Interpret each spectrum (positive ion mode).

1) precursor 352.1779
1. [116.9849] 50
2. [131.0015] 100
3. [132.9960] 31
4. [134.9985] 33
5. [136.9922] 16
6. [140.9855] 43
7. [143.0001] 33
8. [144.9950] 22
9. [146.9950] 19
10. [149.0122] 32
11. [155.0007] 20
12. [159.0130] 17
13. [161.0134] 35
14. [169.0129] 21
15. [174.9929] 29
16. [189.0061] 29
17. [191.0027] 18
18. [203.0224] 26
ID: Reads as calcium adduct ion (CaC15H31NO4Na+). Estimated probability 0.56. Elutes at 241 s.

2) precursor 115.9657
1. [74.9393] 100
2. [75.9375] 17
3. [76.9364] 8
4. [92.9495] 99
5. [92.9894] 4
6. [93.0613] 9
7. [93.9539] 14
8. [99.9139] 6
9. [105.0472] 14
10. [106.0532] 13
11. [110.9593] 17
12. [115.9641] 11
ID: Likely inorganic or metal-containing ion. Estimated probability 0.80. Elutes at 244 s.

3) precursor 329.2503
1. [79.0549] 42 C6H7+
2. [81.0721] 40 C6H9+
3. [91.0565] 100 C7H7+
4. [93.0715] 57 C7H9+
5. [95.0885] 41
6. [105.0465] 36
7. [105.0727] 35
8. [106.0782] 20
9. [107.0877] 26 C8H11+
10. [109.0999] 26
11. [117.0688] 18
12. [119.0857] 25 C9H11+
13. [131.0880] 52 C10H11+
14. [133.1057] 30
15. [145.1028] 21 C11H13+
16. [147.1169] 21 C11H15+
17. [159.1211] 28
18. [187.1534] 23
ID: Ion formula probably C22H33O2+. Estimated probability 0.80. Elutes at 244 s.
Candidates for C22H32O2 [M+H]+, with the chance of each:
- CC12CCC(O)CC1CCC1C2CCC23C(=O)C=CCC2CCC13 (15%)
- CC12CCC(O)CC1CCC1C2CCC23CC=CC(=O)C2CCC13 (8%)
- CC12CCC(O)CC1CCC1C2CCC23C=CC(=O)CC2CCC13 (6%)
- CC12CCC(O)CC1CCC1C2CCC23CC(=O)C=CC2CCC13 (4%)
- other (67%)

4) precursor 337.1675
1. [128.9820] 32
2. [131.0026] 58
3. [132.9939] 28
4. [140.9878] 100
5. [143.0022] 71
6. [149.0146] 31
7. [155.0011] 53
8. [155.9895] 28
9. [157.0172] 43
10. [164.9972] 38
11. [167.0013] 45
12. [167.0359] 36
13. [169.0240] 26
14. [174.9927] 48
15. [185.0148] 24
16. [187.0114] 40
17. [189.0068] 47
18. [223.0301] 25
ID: Likely metal adduct ion. This scan alone may not settle the call. Estimated probability 0.70. Elutes at 249 s.

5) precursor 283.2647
1. [77.0412] 17
2. [79.0552] 46 C6H7+
3. [81.0710] 100 C6H9+
4. [83.0856] 25 C6H11+
5. [88.0778] 18
6. [91.0555] 51 C7H7+
7. [95.0878] 23 C7H11+
8. [96.0905] 17
9. [97.0661] 19 C6H9O+
10. [105.0455] 22
11. [105.0705] 20 C8H9+
12. [111.0868] 23
13. [133.1014] 14 C10H13+
14. [165.1653] 23 C12H21+
15. [191.1827] 16
16. [209.1942] 30 C14H25O+ loss of C4H10O
17. [247.2490] 29
18. [265.2537] 35 C18H33O+ loss of H2O
ID: Ion formula probably C18H35O2+. Estimated probability 0.84. Elutes at 257 s.

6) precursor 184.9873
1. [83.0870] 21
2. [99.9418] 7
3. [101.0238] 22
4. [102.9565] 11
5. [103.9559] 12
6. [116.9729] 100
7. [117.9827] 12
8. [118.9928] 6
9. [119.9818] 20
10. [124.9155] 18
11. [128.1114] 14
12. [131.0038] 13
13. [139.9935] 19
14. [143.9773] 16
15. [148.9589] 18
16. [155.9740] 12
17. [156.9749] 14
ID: Likely inorganic or metal-containing ion. This scan alone may not settle the call. Estimated probability 0.72. Elutes at 259 s.

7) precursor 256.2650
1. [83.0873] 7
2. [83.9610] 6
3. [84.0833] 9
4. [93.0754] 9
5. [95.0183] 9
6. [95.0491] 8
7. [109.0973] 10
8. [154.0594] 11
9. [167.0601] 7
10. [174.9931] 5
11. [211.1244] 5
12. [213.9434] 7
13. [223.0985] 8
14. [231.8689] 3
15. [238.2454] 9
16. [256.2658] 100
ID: Ion formula probably C16H34NO+. This scan alone may not settle the call. Elutes at 261 s.

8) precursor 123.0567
1. [78.0359] 11 C5H4N+ loss of CH3NO
2. [80.0513] 100 C5H6N+ loss of HNCO
3. [81.0554] 3
4. [96.0459] 22 C5H6NO+ loss of HCN
5. [123.0569] 78 C6H7N2O+ precursor
ID: [M+H]+ of C6H6N2O, probably Nicotinamide, NC(=O)c1cccnc1. This scan alone may not settle the call. Estimated probability 0.72. Elutes at 264 s.
Candidates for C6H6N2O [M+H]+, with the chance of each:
- Nicotinamide, NC(=O)c1cccnc1 (72%)
- other (28%)

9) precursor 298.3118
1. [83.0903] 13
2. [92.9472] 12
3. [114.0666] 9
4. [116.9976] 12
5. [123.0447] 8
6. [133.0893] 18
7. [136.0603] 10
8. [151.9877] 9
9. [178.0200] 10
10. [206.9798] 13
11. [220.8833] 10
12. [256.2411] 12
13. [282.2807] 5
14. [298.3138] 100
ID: Ion formula probably C19H40NO+. This scan alone may not settle the call. Elutes at 269 s.

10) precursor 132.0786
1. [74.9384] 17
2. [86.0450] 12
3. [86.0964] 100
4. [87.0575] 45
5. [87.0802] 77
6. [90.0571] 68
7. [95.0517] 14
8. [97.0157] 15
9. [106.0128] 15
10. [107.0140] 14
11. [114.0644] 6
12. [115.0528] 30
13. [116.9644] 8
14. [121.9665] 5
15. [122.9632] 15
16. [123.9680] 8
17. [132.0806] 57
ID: Losses from the precursor: NH3 to 115.0528, CH3NO to 87.0575. Low-mass fragments fit 90.0571 C3H8NO2+, 87.0575 C3H7N2O+. Elutes at 271 s.

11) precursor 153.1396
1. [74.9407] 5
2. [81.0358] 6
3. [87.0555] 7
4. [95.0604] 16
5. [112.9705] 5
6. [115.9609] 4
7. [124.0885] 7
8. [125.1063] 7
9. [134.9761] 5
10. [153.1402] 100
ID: Composition C9H17N2+; not identified further. This scan alone may not settle the call. Elutes at 276 s.

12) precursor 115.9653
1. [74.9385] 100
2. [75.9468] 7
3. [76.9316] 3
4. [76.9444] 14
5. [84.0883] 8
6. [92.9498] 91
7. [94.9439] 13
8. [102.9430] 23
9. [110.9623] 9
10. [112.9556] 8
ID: Likely inorganic or metal-containing ion. Estimated probability 0.80. Elutes at 279 s.

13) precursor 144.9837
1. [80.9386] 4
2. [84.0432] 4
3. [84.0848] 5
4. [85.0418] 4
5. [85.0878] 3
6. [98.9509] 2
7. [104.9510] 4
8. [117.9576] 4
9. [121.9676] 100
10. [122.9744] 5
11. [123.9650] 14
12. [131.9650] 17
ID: Likely inorganic or metal-containing ion. Estimated probability 0.80. Elutes at 284 s.

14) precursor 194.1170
1. [81.0720] 17 C6H9+
2. [95.0484] 16
3. [101.9484] 18
4. [107.0550] 19
5. [107.0866] 11 C8H11+ loss of C3H5NO2
6. [135.0446] 100 C8H7O2+ loss of C3H9N
7. [136.0462] 16
8. [144.9802] 17
9. [153.0778] 6
10. [179.1384] 11
ID: Composition C11H16NO2+; not identified further. This scan alone may not settle the call. Estimated probability 0.97. Elutes at 294 s.

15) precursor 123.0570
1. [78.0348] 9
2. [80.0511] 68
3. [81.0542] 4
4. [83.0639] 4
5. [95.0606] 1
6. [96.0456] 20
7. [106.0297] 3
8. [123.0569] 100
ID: Losses from the precursor: HNCO to 80.0511. Low-mass fragments fit 80.0511 C5H6N+, 78.0348 C5H4N+. Elutes at 298 s.

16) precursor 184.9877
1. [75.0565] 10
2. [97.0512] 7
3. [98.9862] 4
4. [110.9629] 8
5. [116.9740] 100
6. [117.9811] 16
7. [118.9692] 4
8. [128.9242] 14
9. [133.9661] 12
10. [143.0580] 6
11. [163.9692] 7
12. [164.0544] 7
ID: Likely inorganic or metal-containing ion. This scan alone may not settle the call. Estimated probability 0.78. Elutes at 298 s.

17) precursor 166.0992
1. [81.0478] 8
2. [83.0605] 34 C4H7N2+ loss of C4H5NO
3. [84.0428] 10
4. [84.0634] 9
5. [94.0653] 12 C6H8N+ loss of C2H4N2O
6. [104.0576] 7
7. [105.0495] 9
8. [107.0575] 25
9. [109.1032] 11
10. [120.0847] 8
11. [121.9733] 9
12. [123.0780] 17
13. [124.0869] 100 C6H10N3+ loss of C2H2O
14. [125.0809] 13
15. [126.0704] 15
16. [150.0714] 10
17. [151.0662] 13
18. [166.0980] 34 C8H12N3O+ precursor
ID: Likely formula C8H11N3O ([M+H]+, ion C8H12N3O+). This scan alone may not settle the call. Estimated probability 0.74. Elutes at 303 s.

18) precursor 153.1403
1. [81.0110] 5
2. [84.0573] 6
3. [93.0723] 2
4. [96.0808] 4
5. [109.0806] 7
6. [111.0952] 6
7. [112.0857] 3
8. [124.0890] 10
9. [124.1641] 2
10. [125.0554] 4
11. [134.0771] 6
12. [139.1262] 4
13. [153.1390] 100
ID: Ion formula probably C9H17N2+. This scan alone may not settle the call. Elutes at 306 s.

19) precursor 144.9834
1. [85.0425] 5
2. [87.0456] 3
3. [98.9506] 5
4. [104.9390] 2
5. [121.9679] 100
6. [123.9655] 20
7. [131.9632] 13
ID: Likely inorganic or metal-containing ion. Estimated probability 0.80. Elutes at 318 s.

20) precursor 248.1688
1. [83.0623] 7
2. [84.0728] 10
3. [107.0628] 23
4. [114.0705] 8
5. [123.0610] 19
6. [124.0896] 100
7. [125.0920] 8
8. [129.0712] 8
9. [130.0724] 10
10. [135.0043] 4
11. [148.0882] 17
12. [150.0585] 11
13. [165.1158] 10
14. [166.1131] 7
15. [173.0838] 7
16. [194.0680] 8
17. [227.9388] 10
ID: Unknown. Elutes at 320 s.

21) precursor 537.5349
1. [256.2633] 2
2. [264.2710] 5 C18H34N+
3. [281.2974] 11 C18H37N2+
4. [282.2803] 100 C18H36NO+
5. [283.2848] 19
6. [299.3069] 10 C18H39N2O+
7. [537.5322] 4
ID: [M+H]+ of C34H68N2O2; a weak lead is N-[2-(hexadecanoylamino)ethyl]hexadecanamide, CCCCCCCCCCCCCCCC(=O)NCCNC(=O)CCCCCCCCCCCCCCC or something close to it. Class: Fatty Acyls. Estimated probability 0.68. Elutes at 321 s.
Candidates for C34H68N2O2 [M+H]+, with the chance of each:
- N-[2-(hexadecanoylamino)ethyl]hexadecanamide, CCCCCCCCCCCCCCCC(=O)NCCNC(=O)CCCCCCCCCCCCCCC (68%)
- other (32%)

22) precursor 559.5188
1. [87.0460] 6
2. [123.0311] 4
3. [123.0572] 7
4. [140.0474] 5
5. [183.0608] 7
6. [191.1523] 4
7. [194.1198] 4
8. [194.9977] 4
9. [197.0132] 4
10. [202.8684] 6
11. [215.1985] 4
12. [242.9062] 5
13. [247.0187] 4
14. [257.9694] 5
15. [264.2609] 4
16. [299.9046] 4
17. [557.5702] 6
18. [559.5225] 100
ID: Composition C34H68N2NaO2+; not identified further. Another ion of the same compound would help confirm this. Elutes at 325 s.

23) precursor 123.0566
1. [78.0361] 5 C5H4N+ loss of CH3NO
2. [80.0511] 77 C5H6N+ loss of HNCO
3. [81.0541] 2
4. [83.0615] 11
5. [96.0458] 20 C5H6NO+ loss of HCN
6. [105.0452] 3
7. [106.0284] 2
8. [107.0625] 3
9. [123.0574] 100 C6H7N2O+ precursor
ID: [M+H]+ of C6H6N2O, probably Nicotinamide, NC(=O)c1cccnc1. Class: Pyridines and derivatives. Estimated probability 0.89. Elutes at 331 s.
Candidates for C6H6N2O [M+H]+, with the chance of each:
- Nicotinamide, NC(=O)c1cccnc1 (89%)
- other (11%)

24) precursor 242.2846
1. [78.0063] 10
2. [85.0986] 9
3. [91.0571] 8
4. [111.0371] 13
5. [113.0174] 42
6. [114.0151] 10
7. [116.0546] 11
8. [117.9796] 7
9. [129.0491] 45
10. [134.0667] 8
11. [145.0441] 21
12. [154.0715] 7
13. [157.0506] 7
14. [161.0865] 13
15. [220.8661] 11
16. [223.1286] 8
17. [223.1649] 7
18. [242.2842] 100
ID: Ion formula probably C16H36N+. Much of the strong signal is not assigned to this ion. Elutes at 332 s.

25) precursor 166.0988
1. [83.0617] 34 C4H7N2+ loss of C4H5NO
2. [91.0560] 14 C7H7+ loss of CH5N3O
3. [93.0111] 10
4. [105.0454] 6 C6H5N2+ loss of C2H7NO
5. [107.0613] 46 C6H7N2+ loss of C2H5NO
6. [108.0493] 7
7. [108.0800] 8
8. [121.0990] 14
9. [124.0880] 100 C6H10N3+ loss of C2H2O
10. [125.0827] 17
11. [126.0708] 7
12. [139.0742] 12
13. [148.0875] 23 C8H10N3+ loss of H2O
14. [150.0714] 10
15. [166.0983] 30 C8H12N3O+ precursor
ID: Likely formula C8H11N3O ([M+H]+, ion C8H12N3O+). Estimated probability 0.84. Elutes at 335 s.

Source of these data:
Organism or sample type: Mus musculus
Instrument: maXis
Material: heart tissue
Health: uninfected control
Study: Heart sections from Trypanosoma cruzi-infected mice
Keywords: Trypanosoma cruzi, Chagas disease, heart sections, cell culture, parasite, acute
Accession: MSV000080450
